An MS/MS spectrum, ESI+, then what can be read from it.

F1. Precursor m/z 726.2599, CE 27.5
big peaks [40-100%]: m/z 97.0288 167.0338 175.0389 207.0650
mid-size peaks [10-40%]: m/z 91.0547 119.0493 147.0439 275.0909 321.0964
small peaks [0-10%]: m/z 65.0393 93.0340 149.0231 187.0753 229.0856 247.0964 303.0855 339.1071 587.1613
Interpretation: Likely formula C33H40O17 ([M+NH4]+, ion C33H44NO17+). Likely class: Cinnamic acids and derivatives.

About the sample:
Source given for the study: Scutellaria barbata
Mass spectrometer: Q Exactive
Project: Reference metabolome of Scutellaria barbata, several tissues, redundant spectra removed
